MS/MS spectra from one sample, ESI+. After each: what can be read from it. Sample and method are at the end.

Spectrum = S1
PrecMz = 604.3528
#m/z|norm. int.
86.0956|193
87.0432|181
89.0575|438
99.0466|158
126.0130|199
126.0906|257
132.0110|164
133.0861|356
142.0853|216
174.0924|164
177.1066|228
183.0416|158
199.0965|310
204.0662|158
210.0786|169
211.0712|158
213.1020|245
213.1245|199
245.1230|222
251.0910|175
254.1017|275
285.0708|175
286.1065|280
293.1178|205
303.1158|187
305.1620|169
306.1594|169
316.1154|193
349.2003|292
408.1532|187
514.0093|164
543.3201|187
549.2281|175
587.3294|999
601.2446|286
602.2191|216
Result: Best ion formula, uncertain: C26H54NO14+. Another ion of the same compound would help confirm this. Estimated probability 0.52. It comes off at 2.5 min.
Peak formulas, by exact mass: 587.3294 C26H51O14+ loss of NH3; 306.1594 C21H22O2+•; 305.1620 C17H23NO4+•; 293.1178 C19H17O3+; 286.1065 C16H16NO4+; 254.1017 C12H16NO5+; 251.0910 C13H15O5+; 204.0662 C11H10NO3+; 199.0965 C10H15O4+; 174.0924 C11H12NO+; 133.0861 C6H13O3+; 87.0432 C4H7O2+

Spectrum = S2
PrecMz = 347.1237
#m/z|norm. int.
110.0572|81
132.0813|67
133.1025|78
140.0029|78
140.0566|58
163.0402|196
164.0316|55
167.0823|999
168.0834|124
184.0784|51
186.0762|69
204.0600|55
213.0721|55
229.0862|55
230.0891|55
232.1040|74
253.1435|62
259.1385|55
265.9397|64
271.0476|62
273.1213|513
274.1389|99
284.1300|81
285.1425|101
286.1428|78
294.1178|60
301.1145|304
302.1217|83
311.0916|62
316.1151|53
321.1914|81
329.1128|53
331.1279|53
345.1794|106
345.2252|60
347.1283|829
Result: Precursor loses C2H2O3 to 273.1213. Small ions: 132.0813 C9H10N+. It comes off at 1.0 min.

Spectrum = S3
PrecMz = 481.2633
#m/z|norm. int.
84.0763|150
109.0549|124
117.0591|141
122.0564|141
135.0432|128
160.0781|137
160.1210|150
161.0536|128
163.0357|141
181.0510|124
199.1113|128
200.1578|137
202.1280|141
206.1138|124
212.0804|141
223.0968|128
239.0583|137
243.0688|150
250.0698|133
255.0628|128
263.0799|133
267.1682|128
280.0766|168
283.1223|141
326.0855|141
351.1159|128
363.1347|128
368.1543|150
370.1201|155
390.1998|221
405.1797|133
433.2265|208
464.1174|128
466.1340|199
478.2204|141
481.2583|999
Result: Best ion formula, uncertain: C20H42NaO11+. Another ion of the same compound would help confirm this. It comes off at 2.5 min.

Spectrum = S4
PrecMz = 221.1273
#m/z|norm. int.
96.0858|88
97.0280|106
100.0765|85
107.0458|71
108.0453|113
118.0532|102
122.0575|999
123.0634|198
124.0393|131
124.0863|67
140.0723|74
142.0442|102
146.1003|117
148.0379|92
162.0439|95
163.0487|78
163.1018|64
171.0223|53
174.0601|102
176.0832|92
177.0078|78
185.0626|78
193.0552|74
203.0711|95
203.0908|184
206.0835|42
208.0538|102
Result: The ion is C10H18N2NaO2+. A better scan would help confirm this. Estimated probability 0.96. It comes off at 0.5 min.
Peak formulas, by exact mass: 163.0487 C6H8N2NaO2+ loss of C4H10; 148.0379 C6H7NNaO2+ loss of C4H11N; 124.0393 C6H6NO2+ loss of C4H12NNa; 122.0575 C5H9NNaO+ loss of C5H9NO; 108.0453 C6H6NO+; 107.0458 C5H8NaO+; 100.0765 C5H10NO+; 97.0280 C5H5O2+

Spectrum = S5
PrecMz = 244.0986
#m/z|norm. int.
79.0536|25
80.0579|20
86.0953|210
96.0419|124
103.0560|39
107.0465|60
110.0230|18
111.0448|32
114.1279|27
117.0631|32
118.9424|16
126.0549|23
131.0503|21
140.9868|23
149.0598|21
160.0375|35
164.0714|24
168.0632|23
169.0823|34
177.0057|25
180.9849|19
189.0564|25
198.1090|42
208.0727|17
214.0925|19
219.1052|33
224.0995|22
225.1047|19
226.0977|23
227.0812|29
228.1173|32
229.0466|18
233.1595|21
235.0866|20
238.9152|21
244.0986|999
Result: Small ions: 114.1279 C7H16N+, 111.0448 C6H7O2+, 110.0230 C5H4NO2+, 86.0953 C5H12N+, 79.0536 C6H7+. Often a marker: 86.0953 (leucine or isoleucine immonium); isomers are possible. It comes off at 2.2 min.

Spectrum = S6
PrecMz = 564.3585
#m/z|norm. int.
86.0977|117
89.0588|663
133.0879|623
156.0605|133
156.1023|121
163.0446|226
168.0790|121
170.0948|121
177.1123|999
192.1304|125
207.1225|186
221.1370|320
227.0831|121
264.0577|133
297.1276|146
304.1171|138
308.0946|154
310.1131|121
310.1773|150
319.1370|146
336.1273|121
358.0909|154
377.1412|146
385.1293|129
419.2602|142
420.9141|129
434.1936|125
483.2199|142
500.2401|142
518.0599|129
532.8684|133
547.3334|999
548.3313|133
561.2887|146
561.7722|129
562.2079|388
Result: Best ion formula, uncertain: C24H54NO13+. It comes off at 2.6 min.

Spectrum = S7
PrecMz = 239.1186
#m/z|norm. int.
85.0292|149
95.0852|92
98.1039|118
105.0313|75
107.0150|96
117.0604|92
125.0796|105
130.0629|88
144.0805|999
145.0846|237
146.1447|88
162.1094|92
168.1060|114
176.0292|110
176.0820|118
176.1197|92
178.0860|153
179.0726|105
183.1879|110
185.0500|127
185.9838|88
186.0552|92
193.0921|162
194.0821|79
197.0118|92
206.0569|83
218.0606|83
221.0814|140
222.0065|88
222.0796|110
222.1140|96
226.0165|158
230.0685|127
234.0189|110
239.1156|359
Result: Formula candidates: C15H15N2O+ (25% of fragment height). Small ions: 144.0805 C10H10N+, 95.0852 C7H11+. It comes off at 2.4 min.

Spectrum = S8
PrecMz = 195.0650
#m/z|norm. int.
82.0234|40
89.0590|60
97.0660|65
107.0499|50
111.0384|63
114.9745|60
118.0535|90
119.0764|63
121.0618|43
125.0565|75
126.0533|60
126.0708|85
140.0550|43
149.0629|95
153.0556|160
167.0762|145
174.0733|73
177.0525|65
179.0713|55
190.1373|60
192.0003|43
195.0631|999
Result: Small ions: 107.0499 C7H7O+, 89.0590 C4H9O2+. Often a marker: 89.0590 (polyethylene glycol unit); isomers are possible. It comes off at 0.9 min.
